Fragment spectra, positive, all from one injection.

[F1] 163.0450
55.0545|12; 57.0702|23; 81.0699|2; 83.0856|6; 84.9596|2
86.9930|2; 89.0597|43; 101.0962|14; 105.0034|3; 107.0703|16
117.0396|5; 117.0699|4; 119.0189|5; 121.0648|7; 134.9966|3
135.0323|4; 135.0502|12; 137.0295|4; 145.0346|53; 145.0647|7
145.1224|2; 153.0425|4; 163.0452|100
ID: Precursor loses H2O to 145.0346, CO to 135.0502. Fragments with one fitting formula: 117.0699 C9H9+. tR 2.4 min.

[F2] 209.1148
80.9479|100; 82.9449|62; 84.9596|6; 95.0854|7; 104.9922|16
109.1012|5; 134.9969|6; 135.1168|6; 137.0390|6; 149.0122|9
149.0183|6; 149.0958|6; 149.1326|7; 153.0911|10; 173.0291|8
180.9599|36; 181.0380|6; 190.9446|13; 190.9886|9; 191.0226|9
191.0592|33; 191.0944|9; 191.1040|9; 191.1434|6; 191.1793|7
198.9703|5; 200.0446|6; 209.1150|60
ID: Tentative composition C10H18NaO3+. Another ion of the same compound would help confirm this. tR 2.4 min.

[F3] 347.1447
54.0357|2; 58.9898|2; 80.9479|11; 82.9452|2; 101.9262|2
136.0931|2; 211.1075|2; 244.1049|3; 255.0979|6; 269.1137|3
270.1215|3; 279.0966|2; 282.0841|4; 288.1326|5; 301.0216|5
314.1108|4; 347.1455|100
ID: Likely formula C14H22N2O8 ([M+H]+, ion C14H23N2O8+). A better scan would help confirm this. Confidence 0.81. tR 2.4 min.
Assigned peaks: 347.1455 C14H23N2O8+ precursor; 314.1108 C13H18N2O7+•; 288.1326 C12H20N2O6+•; 282.0841 C12H14N2O6+•; 270.1215 C12H18N2O5+•; 269.1137 C12H17N2O5+ loss of C2H6O3; 255.0979 C11H15N2O5+ loss of C3H8O3; 244.1049 C10H16N2O5+•; 211.1075 C10H15N2O3+

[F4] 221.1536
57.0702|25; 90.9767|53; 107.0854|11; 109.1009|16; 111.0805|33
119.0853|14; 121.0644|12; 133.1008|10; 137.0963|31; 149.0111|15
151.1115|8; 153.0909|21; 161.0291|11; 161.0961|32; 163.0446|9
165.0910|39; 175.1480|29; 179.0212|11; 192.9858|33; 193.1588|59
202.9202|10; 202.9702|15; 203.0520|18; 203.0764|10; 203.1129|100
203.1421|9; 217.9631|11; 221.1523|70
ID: Ion formula C14H21O2+; adduct and structure open. Confidence 0.90. tR 2.3 min.
Assigned peaks: 221.1523 C14H21O2+ precursor; 193.1588 C13H21O+ loss of CO; 175.1480 C13H19+ loss of CH2O2; 165.0910 C10H13O2+ loss of C4H8; 161.0961 C11H13O+ loss of C3H8O; 153.0909 C9H13O2+ loss of C5H8; 151.1115 C10H15O+ loss of C4H6O; 137.0963 C9H13O+ loss of C5H8O; 133.1008 C10H13+ loss of C4H8O2; 121.0644 C8H9O+; 119.0853 C9H11+; 111.0805 C7H11O+; 109.1009 C8H13+; 107.0854 C8H11+; 57.0702 C4H9+

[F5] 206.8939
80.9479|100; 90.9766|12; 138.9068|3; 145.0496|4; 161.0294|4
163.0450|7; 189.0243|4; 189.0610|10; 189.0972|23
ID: Likely salt cluster ion: CHO2Cl2Na4+. Confidence 0.93. tR 2.5 min.

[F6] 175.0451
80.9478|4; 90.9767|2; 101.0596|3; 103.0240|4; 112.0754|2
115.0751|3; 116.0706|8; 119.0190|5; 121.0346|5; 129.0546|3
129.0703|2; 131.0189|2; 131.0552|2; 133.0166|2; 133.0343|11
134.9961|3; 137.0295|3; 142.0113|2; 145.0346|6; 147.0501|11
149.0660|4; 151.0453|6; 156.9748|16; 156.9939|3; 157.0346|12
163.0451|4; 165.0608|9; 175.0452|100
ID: Precursor loses H2O to 157.0346, CO to 147.0501, CH2O to 145.0346, C2H2O to 133.0343. Fragments with one fitting formula: 129.0703 C10H9+. tR 2.5 min.

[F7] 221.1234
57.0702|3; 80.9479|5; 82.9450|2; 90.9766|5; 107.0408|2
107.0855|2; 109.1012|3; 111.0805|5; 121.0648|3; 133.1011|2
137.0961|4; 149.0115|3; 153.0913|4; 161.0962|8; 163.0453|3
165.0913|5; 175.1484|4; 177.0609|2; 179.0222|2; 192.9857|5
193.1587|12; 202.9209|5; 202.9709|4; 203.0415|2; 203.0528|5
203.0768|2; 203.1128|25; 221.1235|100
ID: Precursor loses H2O to 203.1128. tR 2.4 min.

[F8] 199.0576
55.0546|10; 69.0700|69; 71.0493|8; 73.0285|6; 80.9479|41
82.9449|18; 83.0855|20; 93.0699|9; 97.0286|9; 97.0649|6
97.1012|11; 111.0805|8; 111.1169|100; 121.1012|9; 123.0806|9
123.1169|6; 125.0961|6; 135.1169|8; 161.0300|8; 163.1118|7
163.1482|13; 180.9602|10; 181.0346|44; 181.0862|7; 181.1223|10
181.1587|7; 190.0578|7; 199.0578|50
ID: Tentative composition C7H12NaO5+. tR 2.4 min.

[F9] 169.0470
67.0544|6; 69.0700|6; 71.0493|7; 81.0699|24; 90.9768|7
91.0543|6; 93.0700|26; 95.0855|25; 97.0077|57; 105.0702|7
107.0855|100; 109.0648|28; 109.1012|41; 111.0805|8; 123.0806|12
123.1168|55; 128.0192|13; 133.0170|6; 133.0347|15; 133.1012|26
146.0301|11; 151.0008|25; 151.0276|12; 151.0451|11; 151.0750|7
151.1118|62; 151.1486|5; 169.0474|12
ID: Tentative composition C6H10NaO4+. Some main peaks are unassigned, so the spectrum may be mixed. tR 2.4 min.

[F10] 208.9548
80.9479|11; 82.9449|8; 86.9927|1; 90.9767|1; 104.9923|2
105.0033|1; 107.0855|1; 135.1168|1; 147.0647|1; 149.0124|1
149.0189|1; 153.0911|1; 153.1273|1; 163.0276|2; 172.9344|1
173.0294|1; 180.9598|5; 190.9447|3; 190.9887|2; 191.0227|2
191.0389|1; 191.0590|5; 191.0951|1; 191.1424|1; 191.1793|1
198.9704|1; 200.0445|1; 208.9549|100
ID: Precursor loses H2O to 190.9447, CO to 180.9598. tR 2.4 min.

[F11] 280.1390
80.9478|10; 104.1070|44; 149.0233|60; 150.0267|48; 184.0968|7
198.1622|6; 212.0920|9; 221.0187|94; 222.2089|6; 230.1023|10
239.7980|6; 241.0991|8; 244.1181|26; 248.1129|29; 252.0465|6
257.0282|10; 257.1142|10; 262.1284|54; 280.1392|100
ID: Likely formula C11H21NO7 ([M+H]+, ion C11H22NO7+). Confidence 0.71. tR 2.4 min.
Assigned peaks: 280.1392 C11H22NO7+ precursor; 262.1284 C11H20NO6+ loss of H2O; 248.1129 C10H18NO6+ loss of CH4O; 244.1181 C11H18NO5+ loss of 2 H2O; 230.1023 C10H16NO5+ loss of CH6O2; 212.0920 C10H14NO4+ loss of CH8O3; 184.0968 C9H14NO3+ loss of C2H8O4; 149.0233 C8H5O3+; 104.1070 C5H14NO+

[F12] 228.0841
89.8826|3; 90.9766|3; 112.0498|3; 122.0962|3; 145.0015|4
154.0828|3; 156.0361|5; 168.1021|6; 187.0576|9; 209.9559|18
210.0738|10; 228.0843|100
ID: Precursor loses H2O to 210.0738, C2H2O3 to 154.0828. tR 2.4 min.

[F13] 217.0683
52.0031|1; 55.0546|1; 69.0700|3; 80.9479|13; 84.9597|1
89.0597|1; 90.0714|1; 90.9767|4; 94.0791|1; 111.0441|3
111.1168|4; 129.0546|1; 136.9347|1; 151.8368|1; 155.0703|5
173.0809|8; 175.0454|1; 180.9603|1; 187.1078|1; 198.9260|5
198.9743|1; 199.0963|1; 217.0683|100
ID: Tentative composition C7H14NaO6+. Another ion of the same compound would help confirm this. tR 2.5 min.

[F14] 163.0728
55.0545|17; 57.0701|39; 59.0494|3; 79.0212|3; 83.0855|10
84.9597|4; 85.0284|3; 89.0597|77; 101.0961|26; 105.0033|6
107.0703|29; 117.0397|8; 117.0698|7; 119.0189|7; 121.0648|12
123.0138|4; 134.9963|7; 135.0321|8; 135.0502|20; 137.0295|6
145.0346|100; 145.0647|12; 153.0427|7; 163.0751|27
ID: Tentative composition C10H11O2+. tR 2.4 min.

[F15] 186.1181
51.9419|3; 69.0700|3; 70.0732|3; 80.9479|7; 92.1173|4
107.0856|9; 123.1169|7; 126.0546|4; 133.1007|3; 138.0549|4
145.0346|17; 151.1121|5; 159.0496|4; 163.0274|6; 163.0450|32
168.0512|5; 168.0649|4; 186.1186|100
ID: Tentative composition C8H18NaO3+. The selected precursor is its M+1 isotope peak. tR 2.5 min.

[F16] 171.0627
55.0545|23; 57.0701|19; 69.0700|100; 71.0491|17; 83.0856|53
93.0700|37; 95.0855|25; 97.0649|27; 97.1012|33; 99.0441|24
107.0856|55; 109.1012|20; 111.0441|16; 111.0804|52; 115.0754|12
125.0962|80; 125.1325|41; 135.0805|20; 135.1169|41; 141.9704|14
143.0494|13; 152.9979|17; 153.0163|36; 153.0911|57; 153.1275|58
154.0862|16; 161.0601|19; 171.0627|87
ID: Likely formula C6H12O4 ([M+Na]+, ion C6H12NaO4+). tR 2.5 min.

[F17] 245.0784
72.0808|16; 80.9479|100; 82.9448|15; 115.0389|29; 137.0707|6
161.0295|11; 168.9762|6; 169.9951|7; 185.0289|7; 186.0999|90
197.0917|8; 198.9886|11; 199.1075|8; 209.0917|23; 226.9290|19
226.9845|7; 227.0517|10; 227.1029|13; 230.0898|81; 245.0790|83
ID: Ion formula C12H14NaO4+; adduct and structure open. Another ion of the same compound would help confirm this. tR 2.4 min.

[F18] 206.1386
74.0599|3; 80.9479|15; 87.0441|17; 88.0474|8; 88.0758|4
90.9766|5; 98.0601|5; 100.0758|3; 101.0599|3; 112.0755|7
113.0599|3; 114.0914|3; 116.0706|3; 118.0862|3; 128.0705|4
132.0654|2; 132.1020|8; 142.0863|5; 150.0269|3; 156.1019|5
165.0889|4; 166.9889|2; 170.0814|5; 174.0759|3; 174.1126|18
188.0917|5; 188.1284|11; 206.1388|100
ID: Likely formula C9H19NO4 ([M+H]+, ion C9H20NO4+). Confidence 0.85. tR 2.4 min.
Assigned peaks: 206.1388 C9H20NO4+ precursor; 188.1284 C9H18NO3+ loss of H2O; 174.1126 C8H16NO3+ loss of CH4O; 156.1019 C8H14NO2+ loss of CH6O2; 142.0863 C7H12NO2+ loss of C2H8O2; 132.1020 C6H14NO2+ loss of C3H6O2; 132.0654 C5H10NO3+ loss of C4H10O; 128.0705 C6H10NO2+ loss of C3H10O2; 118.0862 C5H12NO2+ loss of C4H8O2; 116.0706 C5H10NO2+ loss of C4H10O2; 114.0914 C6H12NO+ loss of C3H8O3; 113.0599 C6H9O2+ loss of C3H11NO2; 112.0755 C6H10NO+ loss of C3H10O3; 101.0599 C5H9O2+; 100.0758 C5H10NO+; 98.0601 C5H8NO+; 88.0758 C4H10NO+; 87.0441 C4H7O2+; 74.0599 C3H8NO+

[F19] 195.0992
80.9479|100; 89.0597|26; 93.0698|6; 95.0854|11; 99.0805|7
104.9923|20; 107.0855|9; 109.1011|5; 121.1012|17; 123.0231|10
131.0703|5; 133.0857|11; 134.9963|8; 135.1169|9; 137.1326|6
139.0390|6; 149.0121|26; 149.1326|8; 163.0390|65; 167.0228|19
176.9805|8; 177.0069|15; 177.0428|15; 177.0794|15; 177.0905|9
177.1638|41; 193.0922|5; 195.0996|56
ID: Fragments with one fitting formula: 133.0857 C6H13O3+, 131.0703 C6H11O3+, 109.1011 C8H13+, 99.0805 C6H11O+, 95.0854 C7H11+, 89.0597 C4H9O2+. Possible markers: 89.0597 (polyethylene glycol unit). tR 2.4 min.

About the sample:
Source given for the study: environmental samples
Material: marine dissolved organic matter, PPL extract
Method: laboratory 24
Extract: PPL solid-phase extraction
Dataset: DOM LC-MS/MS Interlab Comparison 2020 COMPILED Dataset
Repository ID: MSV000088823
